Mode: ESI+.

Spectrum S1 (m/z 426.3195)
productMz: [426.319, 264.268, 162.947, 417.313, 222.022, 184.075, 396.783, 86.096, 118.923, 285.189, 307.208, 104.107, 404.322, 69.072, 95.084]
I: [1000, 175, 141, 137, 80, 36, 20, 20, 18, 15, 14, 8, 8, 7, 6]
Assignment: Mass differences fit C6H10O5 to 264.268. Small ions: 86.096 C5H12N+. No confident formula. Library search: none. RT 7.6 min.

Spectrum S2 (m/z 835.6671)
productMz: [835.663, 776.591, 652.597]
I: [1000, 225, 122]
annotation: ["C47H93N2NaO6P+ (precursor)", "C44H84NNaO6P+ (C3H9N lost)", null]
Assignment: Lipid SM 42:2;O2 (C47H93N2O6P, [M+Na]+); chains and positions are not fixed. (p = 0.95). RT 7.7 min.

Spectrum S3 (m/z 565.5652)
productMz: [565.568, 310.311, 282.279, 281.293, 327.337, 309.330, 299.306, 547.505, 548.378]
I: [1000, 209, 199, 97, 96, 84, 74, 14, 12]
annotation: ["C36H73N2O2+ (precursor)", "C20H40NO+", "C18H36NO+", null, "C20H43N2O+", null, "C18H39N2O+", null, null]
Assignment: [M+H]+ of C36H72N2O2; probably N-[2-(hexadecanoylamino)ethyl]octadecanamide, CCCCCCCCCCCCCCCCCC(=O)NCCNC(=O)CCCCCCCCCCCCCCC or a near isomer. Likely class: Fatty Acyls. (p = 0.73). RT 7.7 min.
Candidates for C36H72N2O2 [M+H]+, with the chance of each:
- N-[2-(hexadecanoylamino)ethyl]octadecanamide, CCCCCCCCCCCCCCCCCC(=O)NCCNC(=O)CCCCCCCCCCCCCCC, p=0.73
- something else, p=0.27

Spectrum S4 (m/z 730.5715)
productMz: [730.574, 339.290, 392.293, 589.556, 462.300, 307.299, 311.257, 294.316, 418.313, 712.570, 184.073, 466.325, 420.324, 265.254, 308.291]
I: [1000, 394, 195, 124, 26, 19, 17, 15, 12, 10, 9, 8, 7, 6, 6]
annotation: ["C41H81NO7P+ (precursor)", "C21H39O3+", null, "C39H73O3+", "C23H45NO6P+", "C21H39O+", "C19H35O3+", null, null, null, null, null, null, null, null]
Assignment: A weak lead: PE O-36:2, C41H80NO7P, [M+H]+. (p = 0.55). RT 7.7 min.

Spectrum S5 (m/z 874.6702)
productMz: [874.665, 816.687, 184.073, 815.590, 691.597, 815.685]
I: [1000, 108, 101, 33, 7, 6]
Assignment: Ion formula probably C52H93NO7P+. RT 7.8 min.

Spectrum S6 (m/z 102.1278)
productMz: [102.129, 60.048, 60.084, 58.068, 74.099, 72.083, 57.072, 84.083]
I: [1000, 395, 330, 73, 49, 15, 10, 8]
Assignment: Ion formula probably C6H16N+. RT 7.8 min.

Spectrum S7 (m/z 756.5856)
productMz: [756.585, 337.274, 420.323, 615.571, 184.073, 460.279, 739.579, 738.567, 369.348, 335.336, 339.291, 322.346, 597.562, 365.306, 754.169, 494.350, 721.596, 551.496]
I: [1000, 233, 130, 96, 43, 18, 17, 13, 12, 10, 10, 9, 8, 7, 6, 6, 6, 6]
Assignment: Tentative formulas, best first: C41H84NNaO7P+, score 0.22. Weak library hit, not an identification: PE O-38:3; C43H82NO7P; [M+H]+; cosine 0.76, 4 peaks. RT 7.9 min.

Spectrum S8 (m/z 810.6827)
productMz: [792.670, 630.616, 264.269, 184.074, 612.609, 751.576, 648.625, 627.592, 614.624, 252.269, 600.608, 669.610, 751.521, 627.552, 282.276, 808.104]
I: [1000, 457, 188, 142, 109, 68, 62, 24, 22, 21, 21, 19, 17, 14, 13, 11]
annotation: ["C48H90NO7+ (H2O lost)", "C42H80NO2+", "C18H34N+", "C9H12O4+•", "C42H78NO+", null, null, null, null, null, null, null, null, null, null, null]
Assignment: A weak lead: HexCer 42:2;O2, C48H91NO8, [M+H]+. (p = 0.55). RT 7.9 min.

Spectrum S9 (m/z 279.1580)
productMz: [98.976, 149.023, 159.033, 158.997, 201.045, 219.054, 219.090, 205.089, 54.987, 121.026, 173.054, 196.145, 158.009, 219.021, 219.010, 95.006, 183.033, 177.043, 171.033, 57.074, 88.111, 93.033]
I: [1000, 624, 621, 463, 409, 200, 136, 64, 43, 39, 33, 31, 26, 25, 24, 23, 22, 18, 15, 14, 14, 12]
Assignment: Likely calcium adduct ion: CaC10H27N2O4+. (p = 0.73). RT 7.9 min.

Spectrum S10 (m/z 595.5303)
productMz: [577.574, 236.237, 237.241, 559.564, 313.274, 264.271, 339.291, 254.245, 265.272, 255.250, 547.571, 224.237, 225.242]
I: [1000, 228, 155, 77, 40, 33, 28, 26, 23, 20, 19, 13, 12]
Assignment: Ion formula probably C37H71O5+. Some main peaks are unassigned, so the spectrum may be mixed. RT 8.0 min.

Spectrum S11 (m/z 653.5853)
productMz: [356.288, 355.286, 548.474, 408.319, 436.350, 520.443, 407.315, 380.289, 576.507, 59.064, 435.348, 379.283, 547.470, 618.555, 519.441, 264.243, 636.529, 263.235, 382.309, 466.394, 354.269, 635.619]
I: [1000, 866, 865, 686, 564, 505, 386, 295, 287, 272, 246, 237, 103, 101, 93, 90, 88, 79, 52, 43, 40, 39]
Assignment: Ion formula probably C39H77N2O5+. This ion alone may not settle the call. RT 8.0 min.

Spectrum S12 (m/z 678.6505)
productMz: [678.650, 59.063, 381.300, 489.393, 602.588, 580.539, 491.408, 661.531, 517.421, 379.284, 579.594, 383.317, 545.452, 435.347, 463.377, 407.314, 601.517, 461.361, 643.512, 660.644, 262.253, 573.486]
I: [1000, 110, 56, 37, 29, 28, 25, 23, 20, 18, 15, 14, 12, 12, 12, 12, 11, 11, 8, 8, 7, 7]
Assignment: Likely inorganic or metal-containing ion. This scan alone may not settle the call. (p = 0.78). RT 8.0 min.

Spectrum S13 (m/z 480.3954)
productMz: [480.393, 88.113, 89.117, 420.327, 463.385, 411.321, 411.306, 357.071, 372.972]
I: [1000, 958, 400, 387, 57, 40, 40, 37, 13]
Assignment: Ion formula probably C29H52NO4+. What was isolated is the M+2 isotope of that ion. (p = 0.58). RT 8.1 min.

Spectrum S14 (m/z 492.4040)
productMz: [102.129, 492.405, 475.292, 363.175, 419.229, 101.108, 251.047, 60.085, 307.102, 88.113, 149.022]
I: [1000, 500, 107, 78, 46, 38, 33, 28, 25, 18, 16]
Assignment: Ion formula probably C30H54NO4+. The call may need more than this one scan. (p = 0.64). RT 8.1 min.

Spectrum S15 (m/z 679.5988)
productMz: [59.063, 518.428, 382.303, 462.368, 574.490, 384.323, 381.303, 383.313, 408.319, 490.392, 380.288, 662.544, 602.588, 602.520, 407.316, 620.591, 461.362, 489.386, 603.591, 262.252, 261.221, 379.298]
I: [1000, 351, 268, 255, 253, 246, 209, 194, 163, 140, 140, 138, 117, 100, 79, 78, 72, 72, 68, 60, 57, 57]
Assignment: Ion formula probably C41H79N2O5+. This ion alone may not settle the call. RT 8.1 min.

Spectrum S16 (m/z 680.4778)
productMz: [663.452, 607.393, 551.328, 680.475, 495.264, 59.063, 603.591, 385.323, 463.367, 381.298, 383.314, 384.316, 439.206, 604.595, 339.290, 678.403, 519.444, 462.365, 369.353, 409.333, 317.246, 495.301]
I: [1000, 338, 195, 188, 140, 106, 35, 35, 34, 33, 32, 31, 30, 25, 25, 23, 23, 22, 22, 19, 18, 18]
annotation: ["C42H64O4P+ (NH3 lost)", "C38H56O4P+ (C4H11N lost)", "C34H48O4P+", "C42H67NO4P+ (precursor)", "C30H40O4P+", null, null, null, null, null, null, null, null, null, null, null, null, null, null, null, null, null]
Assignment: [M+NH4]+ of C42H63O4P, probably Tris(2,4-di-tert-butylphenyl)phosphate, CC(C)(C)c1ccc(OP(=O)(Oc2ccc(C(C)(C)C)cc2C(C)(C)C)Oc2ccc(C(C)(C)C)cc2C(C)(C)C)c(C(C)(C)C)c1. Likely class: Organic phosphoric acids and derivatives. (p = 0.71). RT 8.1 min.
Candidates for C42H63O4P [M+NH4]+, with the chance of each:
- Tris(2,4-di-tert-butylphenyl)phosphate, CC(C)(C)c1ccc(OP(=O)(Oc2ccc(C(C)(C)C)cc2C(C)(C)C)Oc2ccc(C(C)(C)C)cc2C(C)(C)C)c(C(C)(C)C)c1, p=0.71
- tris(3,5-ditert-butylphenyl) phosphate, CC(C)(C)c1cc(OP(=O)(Oc2cc(C(C)(C)C)cc(C(C)(C)C)c2)Oc2cc(C(C)(C)C)cc(C(C)(C)C)c2)cc(C(C)(C)C)c1, p=0.04
- something else, p=0.25

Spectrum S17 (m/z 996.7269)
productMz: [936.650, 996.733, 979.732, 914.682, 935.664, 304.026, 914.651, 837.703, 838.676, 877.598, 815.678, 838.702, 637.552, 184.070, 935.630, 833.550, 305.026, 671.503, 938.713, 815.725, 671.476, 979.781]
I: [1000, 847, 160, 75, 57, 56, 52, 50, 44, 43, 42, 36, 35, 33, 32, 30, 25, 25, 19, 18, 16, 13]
annotation: [null, "C54H103NNaO13+ (precursor)", "C54H102NNaO12+•", null, null, null, "C48H93NNaO13+ (C6H10 lost)", "C47H97O11+", null, null, null, null, null, null, null, null, null, null, null, null, null, null]
Assignment: Likely the lipid Hex2Cer 42:1;O2 (C54H103NO13, [M+Na]+). This ion alone may not settle the call. (p = 0.88). RT 8.1 min.

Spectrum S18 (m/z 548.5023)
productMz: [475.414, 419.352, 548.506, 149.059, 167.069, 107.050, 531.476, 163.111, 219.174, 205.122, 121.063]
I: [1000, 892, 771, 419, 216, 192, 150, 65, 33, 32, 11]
annotation: ["C31H55O3+ (C4H11N lost)", "C27H47O3+", "C35H66NO3+ (precursor)", "C9H9O2+", "C9H11O3+", "C7H7O+", "C35H63O3+ (NH3 lost)", null, null, null, null]
Assignment: [M+NH4]+ of C35H62O3; probably Irganox 1076, CCCCCCCCCCCCCCCCCCOC(=O)CCc1cc(C(C)(C)C)c(O)c(C(C)(C)C)c1 or a near isomer. Likely class: Fatty Acyls. (p = 0.87). RT 8.1 min.
Candidates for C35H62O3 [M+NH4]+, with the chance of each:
- Irganox 1076, CCCCCCCCCCCCCCCCCCOC(=O)CCc1cc(C(C)(C)C)c(O)c(C(C)(C)C)c1, p=0.39
- octadecyl 3-(2,3-ditert-butyl-4-hydroxyphenyl)propanoate, CCCCCCCCCCCCCCCCCCOC(=O)CCc1ccc(O)c(C(C)(C)C)c1C(C)(C)C, p=0.03
- something else, p=0.58

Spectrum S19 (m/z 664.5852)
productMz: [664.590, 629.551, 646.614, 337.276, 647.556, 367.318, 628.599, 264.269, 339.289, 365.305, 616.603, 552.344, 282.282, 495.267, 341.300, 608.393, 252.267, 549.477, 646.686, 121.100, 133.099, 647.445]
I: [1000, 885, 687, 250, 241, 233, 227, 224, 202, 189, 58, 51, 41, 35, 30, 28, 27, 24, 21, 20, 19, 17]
annotation: ["C41H78NO5+ (precursor)", "C41H73O4+ (H2O + NH3 lost)", null, "C24H35N+•", null, null, null, "C18H34N+", "C21H39O3+", "C23H41O3+", null, null, null, null, null, null, null, null, null, null, null, null]
Assignment: The ion is C41H78NO5+. Likely class: Glycerolipids. This scan alone may not settle the call. (p = 0.90). RT 8.1 min.

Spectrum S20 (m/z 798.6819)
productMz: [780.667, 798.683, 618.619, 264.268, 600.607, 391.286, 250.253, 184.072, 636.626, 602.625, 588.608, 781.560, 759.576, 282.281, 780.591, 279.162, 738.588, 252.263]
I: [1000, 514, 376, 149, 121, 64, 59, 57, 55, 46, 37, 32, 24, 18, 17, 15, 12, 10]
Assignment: The ion is C47H92NO8+. RT 8.1 min.

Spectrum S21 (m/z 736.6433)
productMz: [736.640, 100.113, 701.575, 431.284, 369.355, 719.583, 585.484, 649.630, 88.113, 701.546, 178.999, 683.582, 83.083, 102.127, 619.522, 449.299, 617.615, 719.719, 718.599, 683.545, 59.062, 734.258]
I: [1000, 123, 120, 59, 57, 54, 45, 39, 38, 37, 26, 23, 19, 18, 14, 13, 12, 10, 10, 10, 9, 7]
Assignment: Small ions: 102.127 C6H16N+, 100.113 C6H14N+. No confident formula. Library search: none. RT 8.3 min.

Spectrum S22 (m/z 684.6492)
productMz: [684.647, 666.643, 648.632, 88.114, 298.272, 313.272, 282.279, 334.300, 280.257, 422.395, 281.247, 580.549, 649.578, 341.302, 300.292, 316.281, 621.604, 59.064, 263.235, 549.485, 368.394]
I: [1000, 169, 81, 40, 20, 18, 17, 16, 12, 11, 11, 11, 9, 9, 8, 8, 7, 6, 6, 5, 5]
annotation: ["C42H86NO5+ (precursor)", "C42H84NO4+ (H2O lost)", "C42H82NO3+ (2 H2O lost)", null, null, "C19H37O3+", "C18H36NO+", null, null, null, "C18H33O2+", null, null, null, null, null, null, null, null, null, null]
Assignment: A weak lead: Cer 42:0;O4, C42H85NO5, [M+H]+. This scan alone may not settle the call. (p = 0.52). RT 8.4 min.

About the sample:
Source: Homo sapiens
Clinical group: scleroderma, low risk of PAH
Treatment: rest
Material: plasma
Method: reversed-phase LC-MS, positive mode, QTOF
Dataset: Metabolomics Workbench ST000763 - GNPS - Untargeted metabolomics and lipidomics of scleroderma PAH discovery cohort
